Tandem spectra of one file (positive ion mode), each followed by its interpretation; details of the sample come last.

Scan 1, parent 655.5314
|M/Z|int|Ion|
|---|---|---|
|81.075|5||
|88.039|5|C3H6NO2+|
|106.049|16|C3H8NO3+|
|109.102|18||
|110.104|5||
|116.035|7||
|123.113|5||
|135.119|6||
|143.042|5||
|145.062|69||
|149.132|13|C11H17+|
|163.073|6||
|205.023|5||
|210.193|6||
|215.186|5||
|224.205|6||
|233.225|27|C17H29+|
|235.230|5||
|251.237|87|C17H31O+|
|252.239|10||
|280.263|93|C18H34NO+|
|281.269|15||
|282.242|7|C17H32NO2+|
|298.271|12||
|308.258|100|C19H34NO2+|
|309.260|18||
|312.253|7|C18H34NO3+|
|326.268|24|C19H36NO3+|
|327.272|13||
|330.263|9|C18H36NO4+|
|395.291|58|C22H39N2O4+|
|413.304|42||
|414.304|7||
|637.503|6||
Tentatively CC(C)CCCCCCCCCCCC(=O)OC(CCCCCCCCCCCC(C)C)CC(=O)NCC(=O)NC(CO)C(=O)O or a related isomer (C37H70N2O7, [M+H]+). Likely class: Carboxylic acids and derivatives. Estimated probability 0.52. Retention 15.3 min.
Chance of each structure for C37H70N2O7 [M+H]+: CC(C)CCCCCCCCCCCC(=O)OC(CCCCCCCCCCCC(C)C)CC(=O)NCC(=O)NC(CO)C(=O)O 0.30; NAGlySer 15:0/17:0, CCCCCCCCCCCCCCC(=O)OC(CCCCCCCC)CCCCCCCC(=O)NCC(=O)NC(CO)C(=O)O 0.05; not listed 0.65

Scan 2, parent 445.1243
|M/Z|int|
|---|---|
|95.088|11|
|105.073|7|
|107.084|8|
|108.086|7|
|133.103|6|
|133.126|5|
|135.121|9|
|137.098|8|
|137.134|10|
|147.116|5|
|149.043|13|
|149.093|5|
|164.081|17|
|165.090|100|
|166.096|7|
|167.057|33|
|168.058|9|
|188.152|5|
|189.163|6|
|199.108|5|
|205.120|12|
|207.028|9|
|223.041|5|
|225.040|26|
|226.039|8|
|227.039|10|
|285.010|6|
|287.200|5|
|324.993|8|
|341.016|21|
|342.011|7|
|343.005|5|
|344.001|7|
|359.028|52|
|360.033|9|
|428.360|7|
Reads as siloxane background ion. A better scan would help confirm this. Estimated probability 0.93. Retention 13.6 min.

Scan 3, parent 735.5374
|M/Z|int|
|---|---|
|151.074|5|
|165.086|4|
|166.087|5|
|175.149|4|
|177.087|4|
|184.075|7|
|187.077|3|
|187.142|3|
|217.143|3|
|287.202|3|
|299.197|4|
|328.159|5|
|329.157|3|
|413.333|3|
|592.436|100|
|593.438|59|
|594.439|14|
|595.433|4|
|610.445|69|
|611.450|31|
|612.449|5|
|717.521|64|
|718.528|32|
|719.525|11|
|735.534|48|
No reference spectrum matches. No confident formula. Precursor loses H2O to 717.521. By mass alone: 166.087 C9H12NO2+. Retention 13.4 min.

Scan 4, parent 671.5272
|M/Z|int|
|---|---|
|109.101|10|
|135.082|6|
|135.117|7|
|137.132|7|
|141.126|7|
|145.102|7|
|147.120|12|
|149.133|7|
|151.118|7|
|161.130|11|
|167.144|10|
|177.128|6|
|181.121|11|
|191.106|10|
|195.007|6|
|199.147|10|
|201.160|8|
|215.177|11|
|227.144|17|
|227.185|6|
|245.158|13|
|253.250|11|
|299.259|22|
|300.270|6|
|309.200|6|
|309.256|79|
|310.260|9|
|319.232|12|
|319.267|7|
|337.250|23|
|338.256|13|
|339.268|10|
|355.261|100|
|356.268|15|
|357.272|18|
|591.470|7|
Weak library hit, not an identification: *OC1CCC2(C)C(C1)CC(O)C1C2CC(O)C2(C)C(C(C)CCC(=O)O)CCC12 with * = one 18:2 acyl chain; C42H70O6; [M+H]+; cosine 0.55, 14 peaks. No confident formula. By mass alone: 137.132 C10H17+, 135.117 C10H15+, 109.101 C8H13+. Retention 15.1 min.

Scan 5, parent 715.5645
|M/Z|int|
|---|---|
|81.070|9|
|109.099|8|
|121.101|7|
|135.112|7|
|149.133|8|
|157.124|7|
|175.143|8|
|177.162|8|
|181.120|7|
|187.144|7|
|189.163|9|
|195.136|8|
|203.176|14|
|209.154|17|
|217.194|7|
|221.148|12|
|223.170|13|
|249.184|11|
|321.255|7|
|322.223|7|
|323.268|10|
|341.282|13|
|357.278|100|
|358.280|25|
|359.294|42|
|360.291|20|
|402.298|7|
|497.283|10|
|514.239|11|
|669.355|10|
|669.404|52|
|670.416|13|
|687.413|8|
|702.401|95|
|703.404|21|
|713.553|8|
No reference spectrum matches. No confident formula. By mass alone: 135.112 C5H15N2O2+, 121.101 C9H13+, 81.070 C6H9+. Retention 15.7 min.

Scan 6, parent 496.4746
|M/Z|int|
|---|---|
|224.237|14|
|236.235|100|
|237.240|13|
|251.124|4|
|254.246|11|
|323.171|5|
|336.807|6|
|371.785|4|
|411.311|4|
Best ion formula, uncertain: C31H62NO3+. A better scan would help confirm this. Retention 14.8 min.

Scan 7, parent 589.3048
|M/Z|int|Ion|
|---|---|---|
|173.127|3||
|255.209|3||
|288.149|16|C19H18N3+|
|299.135|5||
|301.154|100|C17H21N2O3+|
|302.155|19||
|303.160|3||
|558.007|5||
Likely formula C33H40N4O6 ([M+H]+, ion C33H41N4O6+). Estimated probability 0.75. Retention 13.8 min.
Chance of each structure for C33H40N4O6 [M+H]+: CCC1=C(C)C(=Cc2[nH]c(Cc3[nH]c(C=C4NC(=O)C(CC)=C4C)c(C)c3CCC(=O)O)c(CCC(=O)O)c2C)NC1=O 0.25; CCC1=C(C)C(=Cc2[nH]c(Cc3[nH]c(C=C4NC(=O)C(C)=C4CC)c(C)c3CCC(=O)O)c(CCC(=O)O)c2C)NC1=O 0.20; CCC1=C(C)C(=O)N=C1Cc1[nH]c(Cc2[nH]c(CC3=NC(=O)C(C)=C3CC)c(C)c2CCC(=O)O)c(CCC(=O)O)c1C 0.06; CCC1=C(C)C(=O)NC1=Cc1[nH]c(Cc2[nH]c(CC3=NC(=O)C(C)=C3CC)c(CCC(=O)O)c2C)c(C)c1CCC(=O)O 0.04; not listed 0.45

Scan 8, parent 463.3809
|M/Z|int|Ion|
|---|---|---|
|95.084|5|C7H11+|
|107.080|5||
|111.116|7||
|117.069|5|C9H9+|
|125.060|18|C7H9O2+|
|127.074|10|C7H11O2+|
|139.075|100|C8H11O2+|
|140.079|7||
|151.113|6||
|153.089|5||
|161.136|6||
|163.115|6||
|167.079|6||
|177.098|10||
|189.120|5||
|193.124|7||
|195.139|8||
|201.165|5||
|215.181|10||
|231.132|7||
|249.148|7|C15H21O3+|
|249.189|6||
|278.197|5||
|302.296|7||
|319.294|10||
|347.350|6||
|373.308|9|C25H41O2+|
|399.365|14||
|417.375|24||
|445.368|14|C29H49O3+|
Best ion formula, uncertain: C29H51O4+. Estimated probability 0.80. Retention 14.2 min.

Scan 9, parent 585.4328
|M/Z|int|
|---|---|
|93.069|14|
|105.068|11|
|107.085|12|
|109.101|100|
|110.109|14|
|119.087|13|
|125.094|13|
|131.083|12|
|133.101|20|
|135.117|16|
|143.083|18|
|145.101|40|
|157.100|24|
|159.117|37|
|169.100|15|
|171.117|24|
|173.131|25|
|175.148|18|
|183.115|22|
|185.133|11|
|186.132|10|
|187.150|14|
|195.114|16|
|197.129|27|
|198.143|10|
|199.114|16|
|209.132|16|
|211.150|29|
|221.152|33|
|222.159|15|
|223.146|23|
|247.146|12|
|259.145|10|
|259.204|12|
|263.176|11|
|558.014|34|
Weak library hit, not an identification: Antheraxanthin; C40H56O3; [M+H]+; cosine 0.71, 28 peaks. No confident formula. By mass alone: 173.131 C13H17+, 169.100 C13H13+, 159.117 C12H15+, 157.100 C12H13+, 145.101 C11H13+, 133.101 C10H13+, 109.101 C8H13+, 107.085 C8H11+, 93.069 C7H9+. Retention 13.2 min.

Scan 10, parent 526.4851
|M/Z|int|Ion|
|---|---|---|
|95.084|3||
|224.236|27|C15H30N+|
|236.202|4||
|236.236|100|C16H30N+|
|237.241|12||
|254.248|13|C16H32NO+|
Best ion formula, uncertain: C32H64NO4+. Estimated probability 0.82. Retention 14.7 min.

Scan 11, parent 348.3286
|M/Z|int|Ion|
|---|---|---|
|86.095|6||
|95.086|4|C7H11+|
|109.099|4||
|112.075|7|C6H10NO+|
|113.079|2||
|138.090|17|C8H12NO+|
|140.108|4||
|152.101|2||
|153.114|3||
|166.115|4||
|180.137|4|C11H18NO+|
|194.154|3|C12H20NO+|
|209.878|2||
|222.184|3|C14H24NO+|
|250.219|3||
|278.251|3||
|292.262|3|C19H34NO+|
|348.324|100|C23H42NO+ precursor|
Best ion formula, uncertain: C23H42NO+. Estimated probability 0.76. Retention 13.6 min.

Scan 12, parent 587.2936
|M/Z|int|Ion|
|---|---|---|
|135.083|3||
|157.097|6|C7H13N2O2+|
|173.131|3||
|187.143|4||
|251.126|3||
|271.145|6|C16H19N2O2+|
|286.129|5|C13H20NO6+|
|288.155|6|C12H22N3O5+|
|297.128|5|C22H17O+|
|298.132|6|C20H16N3+|
|299.139|100|C17H19N2O3+|
|300.140|23||
|301.153|56|C17H21N2O3+|
|302.154|8||
|351.962|3||
|393.978|4||
|558.020|11||
|585.438|4||
Likely formula C33H38N4O6 ([M+H]+, ion C33H39N4O6+). Estimated probability 0.71. Retention 13.4 min.
Chance of each structure for C33H38N4O6 [M+H]+: C=CC1=C(C)C(=O)NC1=Cc1[nH]c(Cc2[nH]c(CC3=NC(=O)C(CC)=C3C)c(C)c2CCC(=O)O)c(CCC(=O)O)c1C 0.42; not listed 0.58

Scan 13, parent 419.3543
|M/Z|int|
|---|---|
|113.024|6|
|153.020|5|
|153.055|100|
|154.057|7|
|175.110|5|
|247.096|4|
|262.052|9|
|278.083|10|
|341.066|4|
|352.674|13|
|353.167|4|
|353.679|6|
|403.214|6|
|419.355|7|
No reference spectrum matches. No confident formula. By mass alone: 153.055 C8H9O3+, 113.024 C5H5O3+. Retention 15.4 min.

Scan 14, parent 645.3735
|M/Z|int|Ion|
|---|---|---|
|282.224|5||
|282.278|100|C18H36NO+|
|283.280|18||
|286.026|22|C15H9ClNO3+|
|288.014|3||
|318.052|15|C16H13ClNO4+|
|346.082|9|C18H17ClNO4+|
|364.091|10||
|643.455|3||
|645.366|10|C36H54ClN2O6+ precursor|
Likely formula C36H53ClN2O6 ([M+H]+, ion C36H54ClN2O6+). Estimated probability 0.79. Retention 13.8 min.
Chance of each structure for C36H53ClN2O6 [M+H]+: CCCCCCCCCCCCCCCC(=O)NCCOCc1nc(C)c(C(=O)OC)c(-c2ccccc2Cl)c1C(=O)OCC (in silico) 0.23; not listed 0.77

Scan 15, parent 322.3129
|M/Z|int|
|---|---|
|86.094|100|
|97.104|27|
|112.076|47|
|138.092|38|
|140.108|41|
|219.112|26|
Best ion formula, uncertain: C21H40NO+. Retention 13.3 min.

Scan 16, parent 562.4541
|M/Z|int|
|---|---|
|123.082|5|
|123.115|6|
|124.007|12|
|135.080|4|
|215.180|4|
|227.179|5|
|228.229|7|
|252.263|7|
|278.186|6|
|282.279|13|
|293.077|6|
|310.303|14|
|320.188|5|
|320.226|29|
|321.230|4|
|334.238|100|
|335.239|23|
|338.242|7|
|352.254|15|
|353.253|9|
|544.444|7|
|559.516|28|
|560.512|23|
Likely formula C31H63NO5S ([M+H]+, ion C31H64NO5S+). Retention 14.8 min.

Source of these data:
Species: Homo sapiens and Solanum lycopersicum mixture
MS platform: maXis
Preparation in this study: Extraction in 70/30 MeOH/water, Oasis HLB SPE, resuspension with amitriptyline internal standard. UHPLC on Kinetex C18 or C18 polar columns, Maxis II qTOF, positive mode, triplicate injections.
This injection: material: mixture of human serum (NIST SRM 1950), human fecal extracts and tomato seedling extract; serum percent: 0; extract: 70/30 methanol/water, SPE Oasis HLB
Title: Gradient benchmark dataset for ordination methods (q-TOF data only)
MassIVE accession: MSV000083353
